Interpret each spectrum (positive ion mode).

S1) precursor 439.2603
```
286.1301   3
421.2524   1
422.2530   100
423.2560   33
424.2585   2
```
Best ion formula, uncertain: C26H35N2O4+. A better scan would help confirm this. Retention time: 5.1 min. Energy setting: 30.

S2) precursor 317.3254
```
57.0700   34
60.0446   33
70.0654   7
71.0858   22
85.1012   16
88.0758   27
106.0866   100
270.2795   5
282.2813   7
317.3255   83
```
Ion formula C19H42NO2+; adduct and structure open. The selected precursor is its M+1 isotope peak. Retention time: 5.5 min. Energy setting: 30.

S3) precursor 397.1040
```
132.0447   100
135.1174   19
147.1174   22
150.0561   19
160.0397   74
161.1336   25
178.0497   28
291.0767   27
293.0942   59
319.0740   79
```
Fragments with one fitting formula: 147.1174 C11H15+, 135.1174 C10H15+. Retention time: 5.6 min. Energy setting: 30.

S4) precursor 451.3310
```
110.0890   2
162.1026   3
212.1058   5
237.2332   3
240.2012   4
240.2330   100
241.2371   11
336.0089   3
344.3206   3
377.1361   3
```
Ranked ion formulas (unconfirmed): C23H48ClN2O4+ (score 0.09, explains 51%). Retention time: 5.2 min. Energy setting: 30.

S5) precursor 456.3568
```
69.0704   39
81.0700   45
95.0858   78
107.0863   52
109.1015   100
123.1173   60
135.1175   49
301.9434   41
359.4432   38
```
Ion formula C30H47O3+; adduct and structure open. The selected precursor is its M+1 isotope peak. Retention time: 5.1 min. Energy setting: 30.

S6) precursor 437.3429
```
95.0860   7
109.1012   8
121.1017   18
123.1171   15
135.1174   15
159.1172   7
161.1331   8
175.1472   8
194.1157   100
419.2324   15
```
Ion formula C30H45O2+; adduct and structure open. Another ion of the same compound would help confirm this. The spectrum may be mixed. Retention time: 5.0 min. Energy setting: 30.

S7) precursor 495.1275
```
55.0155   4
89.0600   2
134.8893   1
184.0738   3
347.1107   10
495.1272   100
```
Ranked ion formulas (unconfirmed): C24H24NaO10+ (score 0.76, explains 88%). The first would be C24H24O10 as [M+Na]+. Under C24H24NaO10+: fragment formulas: 347.1107 C16H20NaO7+, 89.0600 C4H9O2+, 55.0155 CH4NaO+. Retention time: 5.6 min. Energy setting: 30.

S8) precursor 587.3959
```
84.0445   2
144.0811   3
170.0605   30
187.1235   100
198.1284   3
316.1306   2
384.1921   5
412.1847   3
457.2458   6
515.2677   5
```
Best ion formula, uncertain: C35H55O7+. A better scan would help confirm this. Some main peaks are unassigned, so the spectrum may be mixed. Retention time: 4.8 min. Energy setting: 30.

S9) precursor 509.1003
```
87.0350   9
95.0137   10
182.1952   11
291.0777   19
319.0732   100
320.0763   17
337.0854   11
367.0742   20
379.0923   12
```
Ranked ion formulas (unconfirmed): C20H26KN2O9S+ (score 0.28, explains 84%). Retention time: 5.3 min. Energy setting: 30.

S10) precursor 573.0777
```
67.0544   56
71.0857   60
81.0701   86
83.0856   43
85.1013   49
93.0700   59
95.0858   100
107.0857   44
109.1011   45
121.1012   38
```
Fragments with one fitting formula: 121.1012 C9H13+, 109.1011 C8H13+, 107.0857 C8H11+, 95.0858 C7H11+, 93.0700 C7H9+, 85.1013 C6H13+, 83.0856 C6H11+, 81.0701 C6H9+, 71.0857 C5H11+, 67.0544 C5H7+. The spectrum may be mixed. Retention time: 5.6 min. Energy setting: 30.

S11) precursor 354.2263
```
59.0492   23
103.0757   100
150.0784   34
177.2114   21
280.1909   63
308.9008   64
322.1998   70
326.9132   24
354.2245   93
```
Mass differences fit CH4O to 322.1998. Fragments with one fitting formula: 103.0757 C5H11O2+, 59.0492 C3H7O+. The spectrum may be mixed. Retention time: 5.2 min. Energy setting: 30.

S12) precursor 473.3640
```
69.0699   41 C5H9+
95.0855   37 C7H11+
109.1014   50 C8H13+
119.0865   29 C9H11+
123.1174   36 C9H15+
135.1171   59 C10H15+
187.8021   29
205.1254   31
305.1287   53
361.1934   100
```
Best ion formula, uncertain: C30H49O4+. Retention time: 5.3 min. Energy setting: 30.

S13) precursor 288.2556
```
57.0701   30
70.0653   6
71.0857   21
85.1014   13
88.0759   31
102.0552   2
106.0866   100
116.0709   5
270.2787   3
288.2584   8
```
Fragments with one fitting formula: 106.0866 C4H12NO2+, 88.0759 C4H10NO+, 85.1014 C6H13+, 71.0857 C5H11+, 70.0653 C4H8N+, 57.0701 C4H9+. The spectrum may be mixed. Retention time: 5.2 min. Energy setting: 30.

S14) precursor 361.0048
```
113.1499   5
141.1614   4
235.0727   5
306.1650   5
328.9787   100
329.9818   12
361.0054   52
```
Likely inorganic or metal-containing ion. Retention time: 5.3 min. Energy setting: 30.

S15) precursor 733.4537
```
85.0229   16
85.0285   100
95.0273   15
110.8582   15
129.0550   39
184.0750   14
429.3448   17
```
Fragments with one fitting formula: 129.0550 C6H9O3+, 85.0285 C4H5O2+. Retention time: 5.0 min. Energy setting: 30.

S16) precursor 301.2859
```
57.0077   2
106.0985   2
240.2020   3
240.2331   100 C15H30NO+ loss of C2H7NO
241.2359   10
244.1886   2
252.1597   2
```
Ion formula C17H37N2O2+; adduct and structure open. A better scan would help confirm this. Retention time: 5.1 min. Energy setting: 30.
Ranked candidates: lauramidopropyl dimethylamine oxide, CCCCCCCCCCCC(=O)NCCC[N+](C)(C)[O-] as [M+H]+, p=35%; 3-(dodecanoylamino)propyl-hydroxy-dimethylazanium, CCCCCCCCCCCC(=O)NCCC[N+](C)(C)O as [M]+, p=3%; none of these, p=62%

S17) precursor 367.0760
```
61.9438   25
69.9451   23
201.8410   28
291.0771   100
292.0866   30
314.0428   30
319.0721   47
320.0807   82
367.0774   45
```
Ranked ion formulas (unconfirmed): C19H15N2O4S+ (score 0.25, explains 50%). Mass differences fit CH4S to 319.0721. Retention time: 5.3 min. Energy setting: 30.

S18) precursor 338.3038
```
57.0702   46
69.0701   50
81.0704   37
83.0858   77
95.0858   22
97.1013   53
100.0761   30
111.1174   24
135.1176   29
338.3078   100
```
Fragments with one fitting formula: 135.1176 C10H15+, 111.1174 C8H15+, 100.0761 C5H10NO+, 97.1013 C7H13+, 95.0858 C7H11+, 83.0858 C6H11+, 81.0704 C6H9+, 69.0701 C5H9+, 57.0702 C4H9+. The spectrum may be mixed. Retention time: 5.7 min. Energy setting: 30.

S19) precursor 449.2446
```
57.9463   3
365.1509   100 C21H21N2O4+ loss of C6H12
366.1545   15
380.1762   13
381.1830   18 C22H25N2O4+ loss of C5H8
449.2451   30 C27H33N2O4+ precursor
```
Best ion formula, uncertain: C27H33N2O4+. Retention time: 5.3 min. Energy setting: 30.

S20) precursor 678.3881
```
83.0688   8
114.1280   100 C7H16N+
130.1238   13 C7H16NO+
148.1127   57 C10H14N+
158.1180   38 C8H16NO2+
192.1011   13 C9H12N4O+•
380.1978   20 C22H26N3O3+
408.1949   19 C25H28O5+•
```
Best ion formula, uncertain: C37H52N5O7+. Retention time: 5.0 min. Energy setting: 30.

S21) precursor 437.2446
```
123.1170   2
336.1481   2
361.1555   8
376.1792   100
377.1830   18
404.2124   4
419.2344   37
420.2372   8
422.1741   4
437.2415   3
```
Ranked ion formulas (unconfirmed): C26H33N2O4+ (score 0.94, explains 59%). The first would be C26H32N2O4 as [M+H]+. Mass differences fit H2O to 419.2344. Retention time: 5.3 min. Energy setting: 30.

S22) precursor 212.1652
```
49.7262   61
81.0702   100 C6H9+ loss of C6H13NO2
110.0612   63 C6H8NO+ loss of C6H14O
```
Ion formula C12H22NO2+; adduct and structure open. A better scan would help confirm this. Retention time: 4.9 min. Energy setting: 30.

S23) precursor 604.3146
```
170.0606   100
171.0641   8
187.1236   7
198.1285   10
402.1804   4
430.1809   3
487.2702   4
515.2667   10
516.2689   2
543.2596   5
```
Unassigned. Retention time: 4.8 min. Energy setting: 30.

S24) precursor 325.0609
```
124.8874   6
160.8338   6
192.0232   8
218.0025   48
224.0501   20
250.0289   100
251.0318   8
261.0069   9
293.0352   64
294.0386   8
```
Ranked ion formulas (unconfirmed): C12H13N4O5S+ (score 0.54, explains 61%). The first would be C12H12N4O5S as [M+H]+. Under C12H13N4O5S+: peaks explained: 293.0352 C11H9N4O4S+, 250.0289 C10H8N3O3S+, 224.0501 C9H10N3O2S+, 192.0232 C8H6N3OS+. Mass differences fit CH4O to 293.0352, C2H5NO2 to 250.0289. Retention time: 5.2 min. Energy setting: 30.

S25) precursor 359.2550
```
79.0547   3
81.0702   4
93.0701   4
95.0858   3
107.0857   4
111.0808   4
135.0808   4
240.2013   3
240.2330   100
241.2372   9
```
Ranked ion formulas (unconfirmed): C18H35N2O5+ (score 0.62, explains 75%). The first would be C18H34N2O5 as [M+H]+. Under C18H35N2O5+: assigned ions: 240.2330 C15H30NO+, 93.0701 C7H9+, 81.0702 C6H9+. Retention time: 5.0 min. Energy setting: 30.

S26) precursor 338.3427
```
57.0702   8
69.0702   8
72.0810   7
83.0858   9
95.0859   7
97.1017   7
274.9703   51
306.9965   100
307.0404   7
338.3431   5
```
Ion formula C22H44NO+; adduct and structure open. A better scan would help confirm this. Some main peaks are unassigned, so the spectrum may be mixed. The spectrum may be mixed. Retention time: 5.3 min. Energy setting: 30.

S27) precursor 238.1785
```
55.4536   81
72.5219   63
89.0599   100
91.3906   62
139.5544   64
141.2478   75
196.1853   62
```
Ion formula C12H25NNaO2+; adduct and structure open. Another ion of the same compound would help confirm this. Some main peaks are unassigned, so the spectrum may be mixed. Retention time: 4.8 min. Energy setting: 30.

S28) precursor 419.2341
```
155.0121   6
193.2276   4
335.1401   68 C20H19N2O3+ loss of C6H12
336.1468   34
341.9053   5
349.1567   36 C21H21N2O3+ loss of C5H10
350.1635   100 C21H22N2O3+•
351.1683   15
404.2092   5
419.2335   96 C26H31N2O3+ precursor
```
Best ion formula, uncertain: C26H31N2O3+. Retention time: 5.7 min. Energy setting: 30.
Ranked candidates for C26H30N2O3 [M+H]+: COc1cc(O)c(-c2cc(-c3ccc(O)cc3)nc(C(C)(C)C)n2)cc1CC=C(C)C, p=42%; CCCCc1nc(-c2ccc(O)cc2)cc(-c2cc(CC=C(C)C)c(OC)cc2O)n1, p=3%; none of these, p=55%

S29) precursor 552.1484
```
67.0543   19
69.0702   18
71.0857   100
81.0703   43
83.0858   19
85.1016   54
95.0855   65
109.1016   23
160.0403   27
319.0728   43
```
Ranked ion formulas (unconfirmed): C24H30N3O8S2+ (score 0.39, explains 92%). Fragments with one fitting formula: 109.1016 C8H13+, 95.0855 C7H11+, 85.1016 C6H13+, 83.0858 C6H11+, 81.0703 C6H9+, 71.0857 C5H11+, 69.0702 C5H9+, 67.0543 C5H7+. Retention time: 5.5 min. Energy setting: 30.

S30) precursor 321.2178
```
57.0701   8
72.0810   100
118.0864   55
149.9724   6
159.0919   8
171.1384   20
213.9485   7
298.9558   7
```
Ranked ion formulas (unconfirmed): C18H29N2O3+ (score 0.67, explains 78%). The first would be C18H28N2O3 as [M+H]+. Under C18H29N2O3+: fragment formulas: 171.1384 C10H19O2+, 159.0919 C10H11N2+, 118.0864 C5H12NO2+, 72.0810 C4H10N+, 57.0701 C4H9+. Retention time: 5.6 min. Energy setting: 30.

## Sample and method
Source: Chryseobacterium timonianum
Instrument: Thermo Orbitrap Exploris 120
Group: psychrophile
Material: sterilized milk culture
Method: positive ion mode
Treatment: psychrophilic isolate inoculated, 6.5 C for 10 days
Strain: isolate C5
This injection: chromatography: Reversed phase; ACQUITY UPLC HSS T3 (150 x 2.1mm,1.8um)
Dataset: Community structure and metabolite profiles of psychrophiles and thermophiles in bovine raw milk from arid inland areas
